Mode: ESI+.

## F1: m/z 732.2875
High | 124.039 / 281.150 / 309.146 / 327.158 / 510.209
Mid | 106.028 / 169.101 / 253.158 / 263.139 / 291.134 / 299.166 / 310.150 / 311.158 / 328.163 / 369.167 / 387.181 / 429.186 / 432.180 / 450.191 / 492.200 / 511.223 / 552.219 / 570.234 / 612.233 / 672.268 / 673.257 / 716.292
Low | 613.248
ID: Neutral losses: C2H4O2 to 672.268, C6H10O5 to 570.234. By mass alone: 169.101 C13H13+. Elutes at 2.9 min.

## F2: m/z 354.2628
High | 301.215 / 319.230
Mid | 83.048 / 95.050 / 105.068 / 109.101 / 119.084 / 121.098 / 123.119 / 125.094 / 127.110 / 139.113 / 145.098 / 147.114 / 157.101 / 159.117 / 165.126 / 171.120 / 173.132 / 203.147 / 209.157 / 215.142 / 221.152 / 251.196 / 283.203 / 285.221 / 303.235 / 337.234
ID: Composition C20H36NO4+; not identified further. This scan alone may not settle the call. Elutes at 3.0 min.

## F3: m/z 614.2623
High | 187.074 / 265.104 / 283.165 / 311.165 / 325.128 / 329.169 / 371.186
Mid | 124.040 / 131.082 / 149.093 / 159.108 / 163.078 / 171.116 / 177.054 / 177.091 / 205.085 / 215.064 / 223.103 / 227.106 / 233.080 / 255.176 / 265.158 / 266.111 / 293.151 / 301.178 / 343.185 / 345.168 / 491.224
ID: Unknown. Elutes at 3.0 min.

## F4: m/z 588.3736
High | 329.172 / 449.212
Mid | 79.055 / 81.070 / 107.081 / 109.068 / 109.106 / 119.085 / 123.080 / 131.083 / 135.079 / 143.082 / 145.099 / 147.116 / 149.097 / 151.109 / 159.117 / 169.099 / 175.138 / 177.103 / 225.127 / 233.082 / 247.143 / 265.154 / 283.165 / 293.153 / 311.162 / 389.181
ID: By mass alone: 159.117 C12H15+, 149.097 C10H13O+, 107.081 C3H11N2O2+, 81.070 C6H9+, 79.055 C6H7+. Elutes at 3.0 min.

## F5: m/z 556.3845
High | 93.069 [C7H9+] / 107.085 [C8H11+] / 125.095 [C8H13O+] / 145.100
Mid | 81.070 [C6H9+] / 91.054 [C7H7+] / 95.049 [C6H7O+] / 95.084 [C7H11+] / 105.069 [C8H9+] / 109.101 [C8H13+] / 119.084 / 121.101 [C9H13+] / 131.085 [C10H11+] / 133.100 [C10H13+] / 135.116 [C10H15+] / 143.084 [C11H11+] / 147.116 [C11H15+] / 149.095 [C10H13O+] / 157.100 [C12H13+] / 159.115 / 161.095 [C11H13O+] / 169.101 [C13H13+] / 171.116 [C13H15+] / 173.131 / 185.130 / 199.147 [C15H19+] / 201.164 [C15H21+] / 211.147 [C16H19+]
ID: Likely formula C30H50O8 ([M+NH4]+, ion C30H54NO8+). This scan alone may not settle the call. Elutes at 3.1 min.

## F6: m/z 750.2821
High | 105.033 [C7H5O+] / 177.053 [C10H9O3+] / 229.141 / 281.151 [C19H21O2+] / 299.160 / 309.146 / 327.154 / 489.211 [C26H33O9+] / 611.246 [C25H41NO16+•]
Mid | 109.102 [C8H13+] / 123.044 [C7H7O2+] / 123.079 / 124.041 / 203.071 [C12H11O3+] / 241.152 / 253.162 / 263.144 [C19H19O+] / 279.139 [C19H19O2+] / 315.157 [C19H23O4+] / 317.162 [C18H23NO4+•] / 325.149 [C13H25O9+] / 325.158 [C24H21O+] / 341.178 / 369.166 [C29H21+] / 569.231 [C20H41O18+] / 600.248 / 612.245 / 691.246 [C30H43O18+ (loss of C2H5NO)]
ID: Ion formula probably C32H48NO19+. Elutes at 3.1 min.

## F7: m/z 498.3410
High | 105.069 [C8H9+] / 107.085 [C8H11+] / 119.084 / 125.095 [C8H13O+] / 131.085 [C10H11+] / 133.099 / 143.085 [C11H11+]
Mid | 91.055 [C7H7+] / 93.070 [C7H9+] / 109.099 / 121.099 / 123.078 / 129.070 [C10H9+] / 135.078 / 135.114 / 145.099 / 147.117 [C11H15+] / 157.101 [C12H13+] / 159.113 / 161.132 [C12H17+] / 163.112 [C11H15O+] / 171.118 [C13H15+] / 173.136 / 175.112 [C12H15O+] / 175.154 / 185.133 [C14H17+] / 189.126 [C13H17O+] / 199.149 [C15H19+]
ID: Likely formula C27H44O7 ([M+NH4]+, ion C27H48NO7+). Elutes at 3.2 min.

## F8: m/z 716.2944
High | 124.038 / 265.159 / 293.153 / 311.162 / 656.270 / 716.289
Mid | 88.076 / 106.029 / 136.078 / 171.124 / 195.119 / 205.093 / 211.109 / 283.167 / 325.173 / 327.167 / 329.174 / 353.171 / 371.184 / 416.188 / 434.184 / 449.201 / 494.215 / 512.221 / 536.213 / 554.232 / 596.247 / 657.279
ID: Neutral losses: C2H4O2 to 656.270. By mass alone: 88.076 C4H10NO+. Elutes at 3.2 min.

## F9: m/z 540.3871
High | 107.085 [C8H11+] / 119.086 [C9H11+] / 121.099 / 125.095 [C8H13O+]
Mid | 93.070 [C7H9+] / 95.049 [C6H7O+] / 95.087 / 105.069 [C8H9+] / 109.101 [C8H13+] / 131.084 / 133.102 [C10H13+] / 135.080 [C9H11O+] / 135.116 [C10H15+] / 143.085 [C11H11+] / 145.103 / 147.117 [C11H15+] / 157.099 / 159.116 [C12H15+] / 161.135 / 163.111 [C11H15O+] / 165.092 [C10H13O2+] / 171.116 [C13H15+] / 173.133 [C13H17+] / 175.108 / 185.130 / 187.143 / 199.150 / 505.320
ID: Likely formula C30H50O7 ([M+NH4]+, ion C30H54NO7+). Elutes at 3.2 min.

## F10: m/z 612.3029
High | 267.174 [C19H23O+] / 295.167 [C20H23O2+] / 313.179 [C20H25O3+]
Mid | 157.096 / 171.114 / 189.090 [C12H13O2+] / 213.122 / 239.139 / 239.181 [C18H23+] / 277.154 / 285.179 / 296.173 / 299.163 [C19H23O3+] / 327.154 / 327.190 / 332.189 / 337.186 [C15H29O8+] / 355.190 [C22H27O4+] / 373.187 [C18H29O8+] / 415.215 / 475.227
Low | 149.093 / 201.127 [C14H17O+] / 211.113 [C15H15O+] / 221.139 [C10H21O5+] / 293.145 / 314.183 / 433.223 [C24H33O7+]
ID: Ion formula probably C30H46NO12+. Elutes at 3.2 min.

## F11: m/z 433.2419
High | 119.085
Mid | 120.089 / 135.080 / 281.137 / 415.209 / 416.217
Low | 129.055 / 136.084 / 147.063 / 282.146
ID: Neutral losses: NH3 to 416.217. Candidate ion formulas, none certain: C22H33N4O5+, score 0.37; C20H34N4NaO5+, score 0.30. Elutes at 3.3 min.

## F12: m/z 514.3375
High | 93.069 [C7H9+] / 95.085 [C7H11+] / 105.069 [C8H9+] / 107.084 [C8H11+] / 119.086 [C9H11+] / 125.095 [C8H13O+] / 131.085 [C10H11+] / 133.100 / 145.099 / 147.115 / 159.118 [C12H15+] / 514.338 [C27H48NO8+ precursor]
Mid | 81.071 / 83.050 [C5H7O+] / 91.053 [C7H7+] / 95.048 [C6H7O+] / 109.100 [C8H13+] / 117.071 [C9H9+] / 121.100 / 135.116 [C10H15+] / 143.084 / 149.096 [C10H13O+] / 157.099 / 171.116 [C13H15+] / 173.131 / 183.117 [C14H15+] / 185.133 [C14H17+] / 429.298
ID: Likely formula C27H44O8 ([M+NH4]+, ion C27H48NO8+). Elutes at 3.3 min.

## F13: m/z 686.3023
High | 327.157 [C20H23O4+] / 549.231 [C28H37O11+]
Mid | 281.151 / 299.164 [C19H23O3+] / 309.149 [C20H21O3+] / 328.160 / 341.172 / 345.167 / 369.167 [C22H25O5+] / 387.177 [C22H27O6+] / 429.188 [C24H29O7+] / 447.199 [C24H31O8+] / 489.212 [C26H33O9+] / 531.219 / 550.234 / 609.248 / 651.260 [C32H43O14+ (loss of H2O + NH3)]
Low | 107.049 [C7H7O+] / 145.065 [C10H9O+] / 263.137 / 323.165 [C21H23O3+] / 351.159 [C22H23O4+] / 359.183 [C21H27O5+] / 401.197 [C23H29O6+] / 461.208 / 507.217 / 591.242 [C30H39O12+ (loss of C2H9NO3)] / 610.255
ID: Tentatively C=C1C(OC(C)=O)C(OC(C)=O)C(OC(C)=O)C(C)(C)C2OC(O)(C(C)C2=O)C2(OC(C)=O)CC(C)C(OC(C)=O)C2C1OC(C)=O or a related isomer (C32H44O15, [M+NH4]+). Elutes at 3.4 min.
Chance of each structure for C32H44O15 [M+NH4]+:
- C=C1C(OC(C)=O)C(OC(C)=O)C(OC(C)=O)C(C)(C)C2OC(O)(C(C)C2=O)C2(OC(C)=O)CC(C)C(OC(C)=O)C2C1OC(C)=O (0.29)
- other (0.71)

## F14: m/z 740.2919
High | 479.192 [C24H31O10+]
Mid | 175.076 [C11H11O2+] / 359.149 [C20H23O6+] / 480.196 / 601.230 [C31H37O12+]
Low | 105.034 [C7H5O+] / 291.118 [C23H15+] / 313.145 / 331.153 [C19H23O5+] / 341.136 [C20H21O5+] / 377.159 [C20H25O7+] / 401.160 [C22H25O7+] / 419.166 / 461.175 / 541.205 [C29H33O10+] / 559.227 / 602.228
ID: [M+NH4]+ of C38H42O14; probably Kansuinine B, C=C1C(OC(=O)c2ccccc2)C(O)C(=O)C(C)(C)C2OC2C(C)C(=O)C2(OC(C)=O)C(C1OC(=O)c1ccccc1)C(OC(C)=O)C(C)(O)C2O or a near isomer. Elutes at 3.4 min.
Chance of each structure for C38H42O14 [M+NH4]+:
- Kansuinine B, C=C1C(OC(=O)c2ccccc2)C(O)C(=O)C(C)(C)C2OC2C(C)C(=O)C2(OC(C)=O)C(C1OC(=O)c1ccccc1)C(OC(C)=O)C(C)(O)C2O (0.30)
- kansuinin C, C=C1C(OC(=O)c2ccccc2)C(O)C(=O)C(C)(C)C2OC2C(C)C(=O)C2(O)C(C1OC(=O)c1ccccc1)C(OC(C)=O)C(C)(O)C2OC(C)=O (0.06)
- other (0.64)

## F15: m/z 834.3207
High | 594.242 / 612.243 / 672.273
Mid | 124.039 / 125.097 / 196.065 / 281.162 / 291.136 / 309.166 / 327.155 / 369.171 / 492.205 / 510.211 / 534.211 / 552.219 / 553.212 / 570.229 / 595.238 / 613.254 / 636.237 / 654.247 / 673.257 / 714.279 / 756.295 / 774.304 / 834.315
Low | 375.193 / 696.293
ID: Neutral losses: C2H4O2 to 774.304, C6H10O5 to 672.273. Elutes at 3.4 min.

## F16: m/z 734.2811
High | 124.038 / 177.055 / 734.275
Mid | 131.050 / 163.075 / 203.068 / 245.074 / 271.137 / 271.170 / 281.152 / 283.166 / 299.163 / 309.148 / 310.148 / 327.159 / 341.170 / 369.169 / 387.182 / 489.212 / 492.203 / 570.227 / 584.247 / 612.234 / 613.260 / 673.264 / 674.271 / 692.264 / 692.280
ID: Candidate ion formulas, none certain: C39H44NO13+, score 0.15. Elutes at 3.5 min.

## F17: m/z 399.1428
High | 149.023 [C8H5O3+]
Mid | 367.116 [C21H19O6+ (loss of CH4O)] / 399.143 [C22H23O7+ precursor]
Low | 150.028 / 263.090 [C14H15O5+] / 277.107 [C15H17O5+] / 299.091 [C17H15O5+]
ID: Likely formula C22H22O7 ([M+H]+, ion C22H23O7+). Elutes at 3.5 min.

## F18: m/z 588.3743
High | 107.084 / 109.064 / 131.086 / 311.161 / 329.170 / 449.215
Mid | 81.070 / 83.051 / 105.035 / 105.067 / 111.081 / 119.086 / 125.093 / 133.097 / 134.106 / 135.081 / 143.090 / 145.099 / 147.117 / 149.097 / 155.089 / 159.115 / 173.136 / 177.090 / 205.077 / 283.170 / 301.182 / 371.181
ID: Ion formula probably C30H54NO10+. This scan alone may not settle the call. Elutes at 3.5 min.

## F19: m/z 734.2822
High | 124.038 / 177.054 [C10H9O3+] / 734.279 [C39H44NO13+ precursor]
Mid | 105.034 [C7H5O+] / 106.031 / 163.073 / 175.073 / 281.154 [C19H21O2+] / 299.160 / 309.146 / 327.155 / 328.165 [C20H24O4+•] / 341.174 [C21H25O4+] / 369.166 [C29H21+] / 387.178 [C22H27O6+] / 418.147 / 446.139 / 447.200 [C24H31O8+] / 489.210 [C26H33O9+] / 492.202 [C28H30NO7+] / 510.210 [C28H32NO8+] / 570.232 [C30H36NO10+] / 584.250 [C31H38NO10+] / 612.241 [C32H38NO11+] / 613.247 [C36H37O9+] / 614.241 [C35H36NO9+] / 674.265 [C37H40NO11+ (loss of C2H4O2)] / 692.268 [C37H42NO12+ (loss of C2H2O)]
ID: Likely formula C39H43NO13 ([M+H]+, ion C39H44NO13+). This scan alone may not settle the call. Elutes at 3.6 min.

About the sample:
Source: Euphorbia cyparissias
Acquired on: Maxis II q-TOF
Preparation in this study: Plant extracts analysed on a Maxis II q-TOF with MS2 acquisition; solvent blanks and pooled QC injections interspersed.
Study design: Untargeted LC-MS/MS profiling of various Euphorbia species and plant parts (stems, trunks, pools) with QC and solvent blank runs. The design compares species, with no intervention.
Project: Various plant parts
